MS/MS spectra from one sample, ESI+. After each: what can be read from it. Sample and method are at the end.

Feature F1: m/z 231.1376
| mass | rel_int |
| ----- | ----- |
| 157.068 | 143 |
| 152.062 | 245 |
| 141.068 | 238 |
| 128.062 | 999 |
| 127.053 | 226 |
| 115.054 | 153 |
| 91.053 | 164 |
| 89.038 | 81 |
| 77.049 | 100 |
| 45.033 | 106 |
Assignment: Likely formula C15H18O2 ([M+H]+, ion C15H19O2+). Observed at 385 s.
Peak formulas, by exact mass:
- m/z 45.033 C2H5O+
- m/z 89.038 C7H5+
- m/z 115.054 C9H7+

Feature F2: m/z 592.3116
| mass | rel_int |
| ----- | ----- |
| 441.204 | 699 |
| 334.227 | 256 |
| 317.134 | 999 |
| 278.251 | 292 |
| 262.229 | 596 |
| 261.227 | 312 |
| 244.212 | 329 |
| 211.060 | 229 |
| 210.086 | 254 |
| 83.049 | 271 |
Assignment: Not annotated. Observed at 386 s.

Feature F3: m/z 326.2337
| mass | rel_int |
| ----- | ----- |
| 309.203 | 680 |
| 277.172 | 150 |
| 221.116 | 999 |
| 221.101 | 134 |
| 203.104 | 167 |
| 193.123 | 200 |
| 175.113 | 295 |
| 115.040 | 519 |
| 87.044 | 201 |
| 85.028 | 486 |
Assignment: Tentative composition C18H32NO4+. Observed at 387 s.

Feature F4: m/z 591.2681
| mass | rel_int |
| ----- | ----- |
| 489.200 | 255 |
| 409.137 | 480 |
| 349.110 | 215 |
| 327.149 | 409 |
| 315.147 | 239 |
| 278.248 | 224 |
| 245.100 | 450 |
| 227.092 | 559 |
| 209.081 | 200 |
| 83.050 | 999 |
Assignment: Formula candidates: C31H40N2NaO8+ (score 0.12, explains 93%). Observed at 388 s.

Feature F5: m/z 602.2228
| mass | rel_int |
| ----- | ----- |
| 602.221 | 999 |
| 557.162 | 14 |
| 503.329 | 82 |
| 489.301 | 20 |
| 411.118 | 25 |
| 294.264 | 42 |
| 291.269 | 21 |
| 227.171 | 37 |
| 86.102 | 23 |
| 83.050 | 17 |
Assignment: Precursor loses C2H7N to 557.162. Observed at 392 s.

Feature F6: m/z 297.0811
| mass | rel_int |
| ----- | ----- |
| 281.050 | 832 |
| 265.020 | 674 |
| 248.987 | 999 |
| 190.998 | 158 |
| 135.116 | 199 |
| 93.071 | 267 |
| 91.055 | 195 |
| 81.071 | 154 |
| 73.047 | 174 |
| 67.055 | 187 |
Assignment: Reads as siloxane background ion. Observed at 395 s.

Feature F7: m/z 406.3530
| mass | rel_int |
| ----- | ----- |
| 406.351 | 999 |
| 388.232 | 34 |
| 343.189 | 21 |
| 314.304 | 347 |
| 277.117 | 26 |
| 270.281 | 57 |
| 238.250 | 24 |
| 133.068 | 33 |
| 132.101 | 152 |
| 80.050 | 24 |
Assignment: Tentative composition C22H48NO5+. Observed at 397 s.
Peak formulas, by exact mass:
- m/z 80.050 C5H6N+
- m/z 132.101 C6H14NO2+
- m/z 270.281 C17H36NO+
- m/z 314.304 C19H40NO2+
- m/z 406.351 precursor

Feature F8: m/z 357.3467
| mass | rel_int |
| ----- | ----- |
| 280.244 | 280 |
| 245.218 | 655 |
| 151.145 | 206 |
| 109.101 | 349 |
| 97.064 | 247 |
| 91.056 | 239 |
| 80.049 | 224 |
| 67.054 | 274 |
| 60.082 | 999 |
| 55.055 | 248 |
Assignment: Tentative composition C21H45N2O2+. This scan alone may not settle the call. Some main peaks are unassigned, so the spectrum may be mixed. Observed at 398 s.

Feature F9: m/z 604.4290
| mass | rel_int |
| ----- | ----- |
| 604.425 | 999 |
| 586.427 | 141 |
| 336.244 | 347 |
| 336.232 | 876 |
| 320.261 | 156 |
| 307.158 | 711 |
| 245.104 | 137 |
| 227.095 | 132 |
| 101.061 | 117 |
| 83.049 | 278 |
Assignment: Small ions: 101.061 C5H9O2+. Formula candidates: C32H63NO7P+ (score 0.12, explains 92%). Observed at 402 s.

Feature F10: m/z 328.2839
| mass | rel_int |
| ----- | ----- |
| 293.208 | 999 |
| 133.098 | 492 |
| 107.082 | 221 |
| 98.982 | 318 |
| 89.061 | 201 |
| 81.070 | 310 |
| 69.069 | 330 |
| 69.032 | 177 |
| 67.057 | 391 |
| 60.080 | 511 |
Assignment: Tentative composition C19H38NO3+. Some main peaks are unassigned, so the spectrum may be mixed. Observed at 404 s.

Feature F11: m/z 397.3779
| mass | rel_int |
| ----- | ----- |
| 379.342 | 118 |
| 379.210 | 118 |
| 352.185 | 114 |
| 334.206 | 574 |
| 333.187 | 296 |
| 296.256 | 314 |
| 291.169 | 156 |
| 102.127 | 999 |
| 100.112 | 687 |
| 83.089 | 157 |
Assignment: Small ions: 102.127 C6H16N+, 100.112 C6H14N+. Observed at 408 s.

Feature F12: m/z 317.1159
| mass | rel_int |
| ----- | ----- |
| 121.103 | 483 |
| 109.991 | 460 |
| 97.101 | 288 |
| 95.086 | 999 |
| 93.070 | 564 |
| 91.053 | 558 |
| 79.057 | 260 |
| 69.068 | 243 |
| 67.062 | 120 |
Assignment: Small ions: 121.103 C9H13+, 97.101 C7H13+, 95.086 C7H11+, 69.068 C5H9+. Formula candidates: C14H22O6P+ (score 0.38, explains 85%). Observed at 418 s.

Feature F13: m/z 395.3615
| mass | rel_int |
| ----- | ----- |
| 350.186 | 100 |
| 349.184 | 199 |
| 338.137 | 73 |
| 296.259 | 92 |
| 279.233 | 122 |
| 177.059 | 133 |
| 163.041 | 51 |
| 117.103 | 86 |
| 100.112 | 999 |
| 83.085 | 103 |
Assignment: Formula candidates: C24H47N2O2+ (score 0.63, explains 69%). Top candidate: [M+H]+ of C24H46N2O2. If C24H47N2O2+: peaks explained: 296.259 C18H34NO2+, 279.233 C18H31O2+, 117.103 C5H13N2O+, 100.112 C6H14N+, 83.085 C6H11+. Observed at 420 s.

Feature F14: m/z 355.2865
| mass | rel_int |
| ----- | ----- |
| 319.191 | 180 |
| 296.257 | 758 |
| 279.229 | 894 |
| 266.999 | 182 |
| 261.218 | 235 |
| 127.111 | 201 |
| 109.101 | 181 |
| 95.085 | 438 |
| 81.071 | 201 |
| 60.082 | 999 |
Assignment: Tentative composition C21H39O4+. This scan alone may not settle the call. Some main peaks are unassigned, so the spectrum may be mixed. Observed at 421 s.

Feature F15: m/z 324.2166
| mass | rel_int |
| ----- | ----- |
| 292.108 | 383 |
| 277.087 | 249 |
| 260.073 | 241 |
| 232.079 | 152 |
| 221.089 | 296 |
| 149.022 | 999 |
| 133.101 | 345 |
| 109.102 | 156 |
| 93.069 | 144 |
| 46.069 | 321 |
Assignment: Ion formula C18H30NO4+; adduct and structure open. Observed at 422 s.

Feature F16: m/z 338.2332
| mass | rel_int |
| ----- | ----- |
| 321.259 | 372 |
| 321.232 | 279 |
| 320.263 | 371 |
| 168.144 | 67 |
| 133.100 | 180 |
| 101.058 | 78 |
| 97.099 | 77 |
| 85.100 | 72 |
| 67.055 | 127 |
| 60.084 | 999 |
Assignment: Small ions: 85.100 C6H13+, 67.055 C5H7+. Observed at 423 s.

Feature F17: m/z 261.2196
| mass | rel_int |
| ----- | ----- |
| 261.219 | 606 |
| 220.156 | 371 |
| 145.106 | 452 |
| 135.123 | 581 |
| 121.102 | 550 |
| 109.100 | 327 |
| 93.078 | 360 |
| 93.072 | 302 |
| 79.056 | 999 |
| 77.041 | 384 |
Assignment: Small ions: 121.102 C9H13+. Observed at 425 s.

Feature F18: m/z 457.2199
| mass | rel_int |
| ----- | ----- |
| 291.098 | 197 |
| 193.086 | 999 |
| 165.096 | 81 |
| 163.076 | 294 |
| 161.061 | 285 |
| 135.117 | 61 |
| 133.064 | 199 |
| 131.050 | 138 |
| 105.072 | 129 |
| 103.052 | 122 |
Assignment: Tentative composition C26H33O7+. Observed at 425 s.
Peak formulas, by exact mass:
- m/z 131.050 C9H7O+
- m/z 133.064 C9H9O+
- m/z 135.117 C10H15+
- m/z 161.061 C10H9O2+
- m/z 163.076 C10H11O2+
- m/z 193.086 C11H13O3+

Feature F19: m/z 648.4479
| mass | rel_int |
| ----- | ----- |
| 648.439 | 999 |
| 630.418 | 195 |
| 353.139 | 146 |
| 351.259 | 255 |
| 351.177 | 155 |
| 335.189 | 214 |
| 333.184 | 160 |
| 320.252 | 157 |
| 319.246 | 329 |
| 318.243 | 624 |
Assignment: Formula candidates: C37H62NO8+ (score 0.36, explains 87%). Observed at 427 s.

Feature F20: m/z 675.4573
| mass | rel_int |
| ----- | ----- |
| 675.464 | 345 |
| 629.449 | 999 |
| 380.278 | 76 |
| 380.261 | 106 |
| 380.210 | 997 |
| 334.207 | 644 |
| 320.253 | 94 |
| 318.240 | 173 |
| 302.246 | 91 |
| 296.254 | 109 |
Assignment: Precursor loses CH2O2 to 629.449. Formula candidates: C38H63N2O8+ (score 0.32, explains 89%). Observed at 429 s.

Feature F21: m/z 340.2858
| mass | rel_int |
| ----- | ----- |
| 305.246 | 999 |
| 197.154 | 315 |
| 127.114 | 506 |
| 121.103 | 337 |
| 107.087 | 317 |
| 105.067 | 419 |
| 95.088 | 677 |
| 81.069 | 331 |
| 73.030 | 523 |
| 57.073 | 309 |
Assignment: Tentative composition C20H38NO3+. Observed at 430 s.

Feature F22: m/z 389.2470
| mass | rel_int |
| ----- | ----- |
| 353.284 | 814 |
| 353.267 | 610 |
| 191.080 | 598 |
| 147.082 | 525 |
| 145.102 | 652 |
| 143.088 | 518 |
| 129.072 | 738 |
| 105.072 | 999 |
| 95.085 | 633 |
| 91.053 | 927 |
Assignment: No confident match or formula. Observed at 432 s.

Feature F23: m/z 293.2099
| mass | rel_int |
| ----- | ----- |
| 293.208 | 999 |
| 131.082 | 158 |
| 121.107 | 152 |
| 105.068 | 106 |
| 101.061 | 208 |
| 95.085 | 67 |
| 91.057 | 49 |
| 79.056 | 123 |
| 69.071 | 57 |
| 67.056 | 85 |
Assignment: Tentative composition C18H29O3+. Observed at 432 s.
Peak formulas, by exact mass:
- m/z 67.056 C5H7+
- m/z 69.071 C5H9+
- m/z 79.056 C6H7+
- m/z 95.085 C7H11+
- m/z 101.061 C5H9O2+
- m/z 293.208 precursor

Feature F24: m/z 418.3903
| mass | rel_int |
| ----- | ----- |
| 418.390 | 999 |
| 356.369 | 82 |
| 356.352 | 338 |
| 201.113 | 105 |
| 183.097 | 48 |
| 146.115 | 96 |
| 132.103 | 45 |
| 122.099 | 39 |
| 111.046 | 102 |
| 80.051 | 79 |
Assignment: Tentative composition C24H52NO4+. This scan alone may not settle the call. Observed at 433 s.
Peak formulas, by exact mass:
- m/z 80.051 C5H6N+
- m/z 132.103 C6H14NO2+
- m/z 356.352 C22H46NO2+
- m/z 418.390 precursor

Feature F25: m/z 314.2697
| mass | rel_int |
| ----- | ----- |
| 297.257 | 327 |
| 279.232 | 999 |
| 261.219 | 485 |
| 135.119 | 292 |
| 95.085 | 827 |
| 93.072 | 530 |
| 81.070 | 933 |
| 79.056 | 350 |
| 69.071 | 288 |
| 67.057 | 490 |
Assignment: Ion formula C18H36NO3+; adduct and structure open. This ion alone may not settle the call. Observed at 433 s.

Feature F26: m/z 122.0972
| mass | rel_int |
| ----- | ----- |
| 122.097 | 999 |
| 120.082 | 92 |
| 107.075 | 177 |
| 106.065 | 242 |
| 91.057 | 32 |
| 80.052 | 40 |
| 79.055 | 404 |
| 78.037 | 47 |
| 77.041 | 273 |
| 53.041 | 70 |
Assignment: Tentative composition C8H12N+. This scan alone may not settle the call. Observed at 434 s.

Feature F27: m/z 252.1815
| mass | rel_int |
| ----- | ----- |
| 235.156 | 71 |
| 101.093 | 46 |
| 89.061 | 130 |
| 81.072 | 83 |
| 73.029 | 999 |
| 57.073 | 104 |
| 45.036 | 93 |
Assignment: [M+NH4]+ of C11H22O5; a weak lead is 2-[2-(2-butoxyethoxy)ethoxy]ethyl formate, CCCCOCCOCCOCCOC=O or something close to it. Class: Carboxylic acids and derivatives. Observed at 435 s.
Structure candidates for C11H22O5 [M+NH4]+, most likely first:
- 2-[2-(2-butoxyethoxy)ethoxy]ethyl formate, CCCCOCCOCCOCCOC=O, p=0.41
- something else, p=0.59
Peak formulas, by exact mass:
- m/z 73.029 C3H5O2+
- m/z 81.072 C6H9+
- m/z 89.061 C4H9O2+
- m/z 235.156 C11H23O5+

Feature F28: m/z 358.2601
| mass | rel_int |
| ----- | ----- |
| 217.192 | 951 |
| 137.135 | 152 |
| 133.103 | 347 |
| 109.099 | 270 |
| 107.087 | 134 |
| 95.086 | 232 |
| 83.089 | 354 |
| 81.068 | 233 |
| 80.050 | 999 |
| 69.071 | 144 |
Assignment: Small ions: 95.086 C7H11+, 80.050 C5H6N+, 69.071 C5H9+. Observed at 435 s.

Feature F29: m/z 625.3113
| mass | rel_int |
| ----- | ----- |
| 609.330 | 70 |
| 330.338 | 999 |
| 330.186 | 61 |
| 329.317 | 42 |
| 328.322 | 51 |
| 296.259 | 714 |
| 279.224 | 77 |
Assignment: Ion formula C34H50KO8+; adduct and structure open. This ion alone may not settle the call. Some main peaks are unassigned, so the spectrum may be mixed. Observed at 438 s.

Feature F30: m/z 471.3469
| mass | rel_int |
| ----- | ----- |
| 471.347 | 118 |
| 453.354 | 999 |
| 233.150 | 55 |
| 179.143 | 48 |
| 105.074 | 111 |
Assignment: Tentative composition C30H47O4+. Some main peaks are unassigned, so the spectrum may be mixed. Observed at 440 s.

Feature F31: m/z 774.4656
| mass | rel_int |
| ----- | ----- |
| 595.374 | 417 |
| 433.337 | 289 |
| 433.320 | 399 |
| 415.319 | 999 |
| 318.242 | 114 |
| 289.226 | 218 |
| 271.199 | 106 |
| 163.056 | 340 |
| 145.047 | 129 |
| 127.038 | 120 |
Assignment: Tentative composition C39H68NO14+. Observed at 440 s.
Peak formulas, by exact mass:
- m/z 127.038 C6H7O3+
- m/z 163.056 C13H7+
- m/z 318.242 C20H32NO2+
- m/z 415.319 C27H43O3+
- m/z 595.374 C29H55O12+

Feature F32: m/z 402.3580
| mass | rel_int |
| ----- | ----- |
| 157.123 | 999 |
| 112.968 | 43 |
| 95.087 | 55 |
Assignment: Formula candidates: C23H48NO4+ (score 0.74, explains 66%). If C23H48NO4+: assigned ions: 157.123 C9H17O2+, 95.087 C7H11+. Observed at 442 s.

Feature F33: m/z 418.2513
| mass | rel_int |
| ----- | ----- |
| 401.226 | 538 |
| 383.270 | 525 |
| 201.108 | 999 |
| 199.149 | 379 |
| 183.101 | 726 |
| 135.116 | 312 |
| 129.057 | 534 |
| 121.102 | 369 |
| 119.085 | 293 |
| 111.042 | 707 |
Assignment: Precursor loses NH3 to 401.226. Small ions: 121.102 C9H13+. Observed at 445 s.

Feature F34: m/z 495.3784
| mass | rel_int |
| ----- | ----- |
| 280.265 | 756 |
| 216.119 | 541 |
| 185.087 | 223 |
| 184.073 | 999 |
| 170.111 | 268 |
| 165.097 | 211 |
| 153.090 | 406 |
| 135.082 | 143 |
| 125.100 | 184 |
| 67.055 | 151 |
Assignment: Small ions: 67.055 C5H7+. Observed at 445 s.

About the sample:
Source given for the study: unidentified soil organisms
Instrument: TripleTOF 5600
Method: positive mode, TripleTOF 5600
Material: soil
Dataset: Nitrogen deposition soil samples
